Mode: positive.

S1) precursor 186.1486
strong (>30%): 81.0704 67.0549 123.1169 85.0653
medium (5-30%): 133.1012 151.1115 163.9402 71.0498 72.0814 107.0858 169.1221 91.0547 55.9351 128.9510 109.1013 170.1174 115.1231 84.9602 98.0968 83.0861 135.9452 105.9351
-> Ion C10H20NO2+, likely [M+NH4]+ of C10H16O2; structure open. It comes off at 3.0 min.
Peak assignments: 170.1174 C9H16NO2+; 169.1221 C10H17O2+; 151.1115 C10H15O+; 133.1012 C10H13+; 123.1169 C9H15+; 109.1013 C8H13+; 107.0858 C8H11+; 91.0547 C7H7+; 85.0653 C5H9O+; 83.0861 C6H11+; 81.0704 C6H9+; 71.0498 C4H7O+; 67.0549 C5H7+

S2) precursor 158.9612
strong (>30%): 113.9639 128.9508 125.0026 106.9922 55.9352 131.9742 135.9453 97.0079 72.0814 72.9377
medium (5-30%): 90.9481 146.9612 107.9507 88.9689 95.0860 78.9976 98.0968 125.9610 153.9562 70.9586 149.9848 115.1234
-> Likely inorganic or metal-containing ion. It comes off at 3.0 min.

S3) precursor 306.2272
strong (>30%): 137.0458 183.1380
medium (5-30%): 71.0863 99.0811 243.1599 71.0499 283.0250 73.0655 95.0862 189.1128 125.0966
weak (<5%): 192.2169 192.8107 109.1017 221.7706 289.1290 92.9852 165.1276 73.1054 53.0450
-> Tentative composition C15H32NO5+. A better scan would help confirm this. It comes off at 3.0 min.

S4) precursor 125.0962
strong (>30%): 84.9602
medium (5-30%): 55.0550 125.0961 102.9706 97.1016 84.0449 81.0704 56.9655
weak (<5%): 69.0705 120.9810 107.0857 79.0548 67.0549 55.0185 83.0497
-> Ion C8H13O+, likely [M+H]+ of C8H12O; structure open. Much of the strong signal is not assigned to this ion. It comes off at 3.0 min.

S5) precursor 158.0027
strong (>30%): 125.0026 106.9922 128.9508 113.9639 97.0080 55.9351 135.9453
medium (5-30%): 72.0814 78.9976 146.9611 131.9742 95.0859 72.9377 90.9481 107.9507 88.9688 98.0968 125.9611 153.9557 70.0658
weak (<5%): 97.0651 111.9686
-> Probably not a sample metabolite as such: iron adduct ion, FeC5H10O2+. A better scan would help confirm this. It comes off at 3.0 min.

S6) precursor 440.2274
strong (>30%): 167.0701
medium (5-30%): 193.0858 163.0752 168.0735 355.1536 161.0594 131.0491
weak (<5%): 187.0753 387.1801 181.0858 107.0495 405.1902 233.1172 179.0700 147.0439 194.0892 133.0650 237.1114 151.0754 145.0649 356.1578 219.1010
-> [M+NH4]+ of C22H30O8; best candidate, uncertain: 5,5'-Dimethoxysecoisolariciresinol, COc1cc(CC(CO)C(CO)Cc2cc(OC)c(O)c(OC)c2)cc(OC)c1O. It comes off at 3.0 min.
Chance of each structure for C22H30O8 [M+NH4]+: 5,5'-Dimethoxysecoisolariciresinol, COc1cc(CC(CO)C(CO)Cc2cc(OC)c(O)c(OC)c2)cc(OC)c1O, p=0.53; not listed, p=0.47
Peak assignments: 387.1801 C22H27O6+; 355.1536 C21H23O5+; 193.0858 C11H13O3+; 187.0753 C12H11O2+; 181.0858 C10H13O3+; 167.0701 C9H11O3+; 163.0752 C10H11O2+; 161.0594 C10H9O2+; 131.0491 C9H7O+; 107.0495 C7H7O+

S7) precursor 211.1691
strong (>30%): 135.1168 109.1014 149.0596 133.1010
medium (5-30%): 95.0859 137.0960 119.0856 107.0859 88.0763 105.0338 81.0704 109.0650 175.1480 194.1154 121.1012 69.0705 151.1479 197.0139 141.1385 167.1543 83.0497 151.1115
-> Ion C13H23O2+, likely [M+H]+ of C13H22O2; structure open. It comes off at 3.0 min.
Peak assignments: 175.1480 C13H19+; 151.1479 C11H19+; 151.1115 C10H15O+; 137.0960 C9H13O+; 135.1168 C10H15+; 133.1010 C10H13+; 121.1012 C9H13+; 109.1014 C8H13+; 109.0650 C7H9O+; 107.0859 C8H11+; 95.0859 C7H11+; 83.0497 C5H7O+; 81.0704 C6H9+; 69.0705 C5H9+

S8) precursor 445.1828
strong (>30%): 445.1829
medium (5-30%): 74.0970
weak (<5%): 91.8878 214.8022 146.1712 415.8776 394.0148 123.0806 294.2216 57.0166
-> Tentative composition C22H30NaO8+. A better scan would help confirm this. It comes off at 3.0 min.

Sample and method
Organism or sample type: Homo sapiens
Instrument: Q Exactive
Study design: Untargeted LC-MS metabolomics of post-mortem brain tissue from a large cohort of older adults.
Material: brain tissue
Dataset: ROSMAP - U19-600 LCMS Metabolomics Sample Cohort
Tags: brain
Accession: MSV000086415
